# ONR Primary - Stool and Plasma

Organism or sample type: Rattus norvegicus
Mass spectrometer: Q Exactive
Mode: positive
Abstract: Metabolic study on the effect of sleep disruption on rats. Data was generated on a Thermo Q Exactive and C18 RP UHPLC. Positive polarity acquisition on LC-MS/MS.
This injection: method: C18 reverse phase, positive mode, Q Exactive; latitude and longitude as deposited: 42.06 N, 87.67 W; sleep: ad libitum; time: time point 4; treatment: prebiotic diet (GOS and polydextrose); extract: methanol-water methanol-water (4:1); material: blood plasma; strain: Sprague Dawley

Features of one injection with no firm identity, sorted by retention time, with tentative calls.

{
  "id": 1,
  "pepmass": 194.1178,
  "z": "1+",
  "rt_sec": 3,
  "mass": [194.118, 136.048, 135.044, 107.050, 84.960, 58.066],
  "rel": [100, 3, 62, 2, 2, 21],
  "assignment": ["C11H16NO2+ precursor", "", "C8H7O2+ (loss of C3H9N)", "", "", "C3H8N+"]
}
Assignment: Tentatively (4-carboxyphenyl)methyl-trimethylazanium, C[N+](C)(C)Cc1ccc(C(=O)O)cc1 (C11H16NO2, [M]+).
Candidates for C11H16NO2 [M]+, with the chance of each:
  (4-carboxyphenyl)methyl-trimethylazanium, C[N+](C)(C)Cc1ccc(C(=O)O)cc1: 0.58
  (3-carboxyphenyl)methyl-trimethylazanium, C[N+](C)(C)Cc1cccc(C(=O)O)c1: 0.06
  not listed: 0.36

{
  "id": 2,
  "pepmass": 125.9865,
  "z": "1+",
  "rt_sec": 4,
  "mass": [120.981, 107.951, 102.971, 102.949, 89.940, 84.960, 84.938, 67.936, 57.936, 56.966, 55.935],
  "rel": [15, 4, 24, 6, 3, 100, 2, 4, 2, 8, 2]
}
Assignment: Likely inorganic or metal-containing ion.

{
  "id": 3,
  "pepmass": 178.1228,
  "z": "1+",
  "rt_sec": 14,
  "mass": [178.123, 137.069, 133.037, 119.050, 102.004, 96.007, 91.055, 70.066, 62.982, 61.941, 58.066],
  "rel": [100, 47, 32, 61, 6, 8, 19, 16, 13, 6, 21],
  "assignment": ["C11H16NO+ precursor", "", "", "C8H7O+ (loss of C3H9N)", "", "", "C7H7+ (loss of C4H9NO)", "C4H8N+", "", "", "C3H8N+"]
}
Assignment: Ion formula probably C11H16NO+.
Candidates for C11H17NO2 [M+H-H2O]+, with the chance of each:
  4-[2-(propylamino)ethyl]benzene-1,2-diol, CCCNCCc1ccc(O)c(O)c1: 0.07
  4-[2-(propan-2-ylamino)ethyl]benzene-1,2-diol, CC(C)NCCc1ccc(O)c(O)c1: 0.03
  not listed: 0.90
